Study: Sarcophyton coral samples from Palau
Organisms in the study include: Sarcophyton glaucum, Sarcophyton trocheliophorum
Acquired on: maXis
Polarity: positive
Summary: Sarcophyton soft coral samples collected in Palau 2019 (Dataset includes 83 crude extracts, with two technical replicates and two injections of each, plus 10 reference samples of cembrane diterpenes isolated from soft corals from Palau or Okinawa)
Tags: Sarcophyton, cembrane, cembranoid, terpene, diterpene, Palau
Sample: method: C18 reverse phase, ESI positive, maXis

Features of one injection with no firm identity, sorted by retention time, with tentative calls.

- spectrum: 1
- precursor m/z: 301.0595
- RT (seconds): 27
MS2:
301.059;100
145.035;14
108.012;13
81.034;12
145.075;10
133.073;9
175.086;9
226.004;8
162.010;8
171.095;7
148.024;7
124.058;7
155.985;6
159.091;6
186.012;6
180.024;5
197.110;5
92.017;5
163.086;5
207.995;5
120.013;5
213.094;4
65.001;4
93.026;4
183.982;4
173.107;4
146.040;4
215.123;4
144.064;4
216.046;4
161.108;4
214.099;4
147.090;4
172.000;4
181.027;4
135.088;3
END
Unknown.

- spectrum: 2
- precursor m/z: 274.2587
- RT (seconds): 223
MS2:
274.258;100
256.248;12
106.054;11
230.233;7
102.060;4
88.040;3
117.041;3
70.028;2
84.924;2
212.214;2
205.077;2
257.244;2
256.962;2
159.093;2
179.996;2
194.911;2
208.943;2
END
Neutral losses: H2O to 256.248.

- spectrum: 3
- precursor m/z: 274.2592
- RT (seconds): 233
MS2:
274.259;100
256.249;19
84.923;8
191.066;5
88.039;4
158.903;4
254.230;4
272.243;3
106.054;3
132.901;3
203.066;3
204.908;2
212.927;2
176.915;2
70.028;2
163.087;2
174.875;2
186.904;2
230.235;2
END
Neutral losses: H2O to 256.249.

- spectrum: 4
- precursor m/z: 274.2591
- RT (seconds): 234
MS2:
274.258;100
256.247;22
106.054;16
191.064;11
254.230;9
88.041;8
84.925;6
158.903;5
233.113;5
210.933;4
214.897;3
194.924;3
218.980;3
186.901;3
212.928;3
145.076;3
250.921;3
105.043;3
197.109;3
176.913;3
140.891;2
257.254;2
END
Neutral losses: H2O to 256.247.

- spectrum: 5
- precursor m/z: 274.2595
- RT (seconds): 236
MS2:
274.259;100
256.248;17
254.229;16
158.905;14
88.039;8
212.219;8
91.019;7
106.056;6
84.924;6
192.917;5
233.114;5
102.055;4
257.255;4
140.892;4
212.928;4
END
Neutral losses: H2O to 256.248.

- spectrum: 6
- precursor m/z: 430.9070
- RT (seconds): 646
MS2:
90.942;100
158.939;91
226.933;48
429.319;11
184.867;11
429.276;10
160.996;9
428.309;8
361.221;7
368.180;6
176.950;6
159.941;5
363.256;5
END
Likely inorganic or metal-containing ion. Confidence 0.80.

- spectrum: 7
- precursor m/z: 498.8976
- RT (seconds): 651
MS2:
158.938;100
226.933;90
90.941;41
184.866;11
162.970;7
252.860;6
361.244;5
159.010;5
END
Likely inorganic or metal-containing ion. Confidence 0.80.

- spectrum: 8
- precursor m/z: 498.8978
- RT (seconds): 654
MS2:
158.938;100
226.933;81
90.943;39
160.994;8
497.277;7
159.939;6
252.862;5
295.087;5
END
Likely inorganic or metal-containing ion. Confidence 0.80.
